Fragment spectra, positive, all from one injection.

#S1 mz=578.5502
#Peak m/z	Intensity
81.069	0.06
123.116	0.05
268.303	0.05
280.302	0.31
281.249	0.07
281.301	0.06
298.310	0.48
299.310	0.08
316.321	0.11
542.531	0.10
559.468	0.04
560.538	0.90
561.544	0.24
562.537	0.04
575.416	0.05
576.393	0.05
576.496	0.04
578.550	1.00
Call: A weak lead: Cer 37:2;O2, C37H71NO3, [M+H]+. A better scan would help confirm this. RT = 9.9 min

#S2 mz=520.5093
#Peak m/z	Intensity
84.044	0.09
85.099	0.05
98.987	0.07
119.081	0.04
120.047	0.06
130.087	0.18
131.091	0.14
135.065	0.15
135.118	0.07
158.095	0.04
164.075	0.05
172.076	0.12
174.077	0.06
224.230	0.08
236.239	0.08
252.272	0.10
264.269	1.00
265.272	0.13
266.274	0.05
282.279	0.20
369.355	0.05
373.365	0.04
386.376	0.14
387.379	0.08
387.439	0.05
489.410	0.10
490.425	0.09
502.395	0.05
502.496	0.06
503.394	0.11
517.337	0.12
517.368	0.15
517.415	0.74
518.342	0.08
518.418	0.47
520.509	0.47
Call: Assigned ions: 282.279 C18H36NO+, 84.044 C4H6NO+. The ion is C34H66NO2+. RT = 9.9 min

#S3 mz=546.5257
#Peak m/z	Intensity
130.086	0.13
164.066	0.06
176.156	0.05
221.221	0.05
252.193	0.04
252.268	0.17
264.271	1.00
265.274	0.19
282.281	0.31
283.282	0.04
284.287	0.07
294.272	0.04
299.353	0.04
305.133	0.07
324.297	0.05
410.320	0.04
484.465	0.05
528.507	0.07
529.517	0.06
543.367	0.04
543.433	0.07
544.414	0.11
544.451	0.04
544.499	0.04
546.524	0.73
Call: Assigned ions: 252.268 C17H34N+, 130.086 C6H12NO2+. Best ion formula, uncertain: C36H68NO2+. RT = 10.0 min

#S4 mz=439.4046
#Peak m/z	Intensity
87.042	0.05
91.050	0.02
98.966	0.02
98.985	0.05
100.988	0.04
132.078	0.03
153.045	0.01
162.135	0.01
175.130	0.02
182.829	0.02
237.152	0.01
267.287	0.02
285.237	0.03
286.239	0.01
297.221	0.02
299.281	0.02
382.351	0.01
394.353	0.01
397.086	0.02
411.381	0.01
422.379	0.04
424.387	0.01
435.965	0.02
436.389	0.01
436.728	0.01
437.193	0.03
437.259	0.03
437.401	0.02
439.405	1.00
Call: Best ion formula, uncertain: C30H51N2+. RT = 10.0 min

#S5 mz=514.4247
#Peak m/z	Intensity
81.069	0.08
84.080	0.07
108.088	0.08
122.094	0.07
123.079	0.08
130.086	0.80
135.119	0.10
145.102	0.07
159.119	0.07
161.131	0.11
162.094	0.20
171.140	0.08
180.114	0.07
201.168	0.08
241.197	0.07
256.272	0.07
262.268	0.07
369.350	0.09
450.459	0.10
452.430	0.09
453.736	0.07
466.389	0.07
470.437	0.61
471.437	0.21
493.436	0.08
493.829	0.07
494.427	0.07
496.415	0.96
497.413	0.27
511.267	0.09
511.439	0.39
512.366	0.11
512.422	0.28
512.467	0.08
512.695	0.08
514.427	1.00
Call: Peaks explained: 496.415 C33H54NO2+, 369.350 C27H45+, 130.086 C6H12NO2+. Best ion formula, uncertain: C33H56NO3+. RT = 10.0 min

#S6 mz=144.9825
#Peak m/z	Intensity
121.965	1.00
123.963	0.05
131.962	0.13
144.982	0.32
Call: Reads as inorganic or metal-containing ion. RT = 10.0 min

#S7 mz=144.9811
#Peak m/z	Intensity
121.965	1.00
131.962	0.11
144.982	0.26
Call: Reads as inorganic or metal-containing ion. RT = 10.0 min

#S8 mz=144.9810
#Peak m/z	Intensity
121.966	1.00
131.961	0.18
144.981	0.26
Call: Reads as inorganic or metal-containing ion. RT = 10.0 min

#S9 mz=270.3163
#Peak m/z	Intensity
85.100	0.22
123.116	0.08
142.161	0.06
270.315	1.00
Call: Best ion formula, uncertain: C18H40N+. RT = 10.0 min

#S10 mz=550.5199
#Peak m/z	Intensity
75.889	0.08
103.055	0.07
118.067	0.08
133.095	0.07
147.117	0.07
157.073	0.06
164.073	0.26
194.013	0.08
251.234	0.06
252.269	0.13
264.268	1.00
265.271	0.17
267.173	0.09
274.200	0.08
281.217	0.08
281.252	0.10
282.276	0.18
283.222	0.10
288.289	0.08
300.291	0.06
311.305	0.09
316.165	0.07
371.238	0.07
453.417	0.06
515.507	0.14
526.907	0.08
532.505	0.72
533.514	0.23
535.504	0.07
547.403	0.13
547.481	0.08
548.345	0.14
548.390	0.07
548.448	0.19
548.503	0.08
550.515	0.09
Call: Assigned ions: 288.289 C17H38NO2+, 264.268 C18H34N+, 103.055 C8H7+. Likely the lipid Cer 35:2;O2 (C35H67NO3, [M+H]+). RT = 10.0 min

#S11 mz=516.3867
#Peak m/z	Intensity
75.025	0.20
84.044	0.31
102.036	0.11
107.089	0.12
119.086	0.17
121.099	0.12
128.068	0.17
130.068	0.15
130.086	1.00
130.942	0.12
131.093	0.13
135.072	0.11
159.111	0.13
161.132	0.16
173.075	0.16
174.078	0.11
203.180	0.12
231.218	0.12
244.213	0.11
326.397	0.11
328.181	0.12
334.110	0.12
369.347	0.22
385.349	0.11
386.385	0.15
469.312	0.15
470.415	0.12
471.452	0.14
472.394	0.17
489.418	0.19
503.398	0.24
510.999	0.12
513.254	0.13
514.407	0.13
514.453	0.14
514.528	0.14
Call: Fragments with one fitting formula: 161.132 C12H17+, 130.086 C6H12NO2+, 84.044 C4H6NO+. Often a marker: 84.044 (glutamate or glutamine fragment); isomers are possible. RT = 10.1 min

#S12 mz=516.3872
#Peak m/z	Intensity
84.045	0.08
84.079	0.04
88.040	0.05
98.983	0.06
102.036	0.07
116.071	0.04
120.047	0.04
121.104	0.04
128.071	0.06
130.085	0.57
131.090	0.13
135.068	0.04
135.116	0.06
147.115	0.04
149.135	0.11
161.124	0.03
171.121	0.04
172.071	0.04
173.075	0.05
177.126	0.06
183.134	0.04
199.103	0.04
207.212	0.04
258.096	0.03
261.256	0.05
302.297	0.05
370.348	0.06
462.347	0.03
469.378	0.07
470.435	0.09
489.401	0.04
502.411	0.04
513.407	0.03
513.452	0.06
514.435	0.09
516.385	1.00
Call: Fragments with one fitting formula: 172.071 C6H10N3O3+, 135.116 C10H15+, 88.040 C3H6NO2+, 84.045 C4H6NO+. RT = 10.1 min

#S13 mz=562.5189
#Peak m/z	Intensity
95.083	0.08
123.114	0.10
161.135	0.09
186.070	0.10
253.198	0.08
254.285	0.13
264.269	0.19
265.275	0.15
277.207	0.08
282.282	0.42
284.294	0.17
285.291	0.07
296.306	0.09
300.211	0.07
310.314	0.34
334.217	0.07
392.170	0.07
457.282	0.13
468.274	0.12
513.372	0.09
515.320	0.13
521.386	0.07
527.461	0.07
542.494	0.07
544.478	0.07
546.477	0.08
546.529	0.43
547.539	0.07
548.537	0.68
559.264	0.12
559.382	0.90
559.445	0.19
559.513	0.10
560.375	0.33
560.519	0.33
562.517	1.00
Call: The ion is C36H68NO3+. A better scan would help confirm this. RT = 10.1 min

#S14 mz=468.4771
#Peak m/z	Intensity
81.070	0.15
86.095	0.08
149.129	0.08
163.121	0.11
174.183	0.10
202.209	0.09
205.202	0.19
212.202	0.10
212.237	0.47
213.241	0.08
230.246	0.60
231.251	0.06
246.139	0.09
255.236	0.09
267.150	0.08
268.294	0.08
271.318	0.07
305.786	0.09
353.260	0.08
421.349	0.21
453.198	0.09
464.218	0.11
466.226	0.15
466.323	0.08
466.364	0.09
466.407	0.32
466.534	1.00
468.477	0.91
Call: Fragments with one fitting formula: 149.129 C6H17N2O2+, 81.070 C6H9+. RT = 10.1 min

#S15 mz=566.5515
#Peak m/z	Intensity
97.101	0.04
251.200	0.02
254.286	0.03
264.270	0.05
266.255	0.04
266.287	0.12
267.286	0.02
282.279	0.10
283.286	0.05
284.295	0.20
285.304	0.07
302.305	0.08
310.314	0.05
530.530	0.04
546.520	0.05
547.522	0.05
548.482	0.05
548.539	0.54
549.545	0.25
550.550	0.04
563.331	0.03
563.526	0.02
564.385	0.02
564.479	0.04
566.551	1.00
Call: Peaks explained: 548.539 C36H70NO2+, 284.295 C18H38NO+, 282.279 C18H36NO+. A weak lead: Cer 36:1;O2, C36H71NO3, [M+H]+. RT = 10.1 min

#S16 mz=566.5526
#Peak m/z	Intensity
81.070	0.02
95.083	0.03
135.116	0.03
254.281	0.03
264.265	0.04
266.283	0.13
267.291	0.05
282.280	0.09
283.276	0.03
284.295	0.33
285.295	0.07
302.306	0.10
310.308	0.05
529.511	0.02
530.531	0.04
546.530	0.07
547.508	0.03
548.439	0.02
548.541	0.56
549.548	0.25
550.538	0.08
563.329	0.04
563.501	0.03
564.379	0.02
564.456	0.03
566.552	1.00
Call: Main product ions: 548.541 C36H70NO2+, 282.280 C18H36NO+, 266.283 C18H36N+, 135.116 C10H15+, 81.070 C6H9+. A weak lead: Cer 36:1;O2, C36H71NO3, [M+H]+. RT = 10.1 min

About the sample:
Organism or sample type: Homo sapiens
MS platform: maXis
Preparation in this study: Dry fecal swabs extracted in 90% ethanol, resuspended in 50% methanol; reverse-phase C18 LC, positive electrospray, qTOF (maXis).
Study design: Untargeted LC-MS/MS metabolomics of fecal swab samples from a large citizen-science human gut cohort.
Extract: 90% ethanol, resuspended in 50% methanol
Clinical group: healthy
Material: feces
Data set: AmericanGut3K dataset
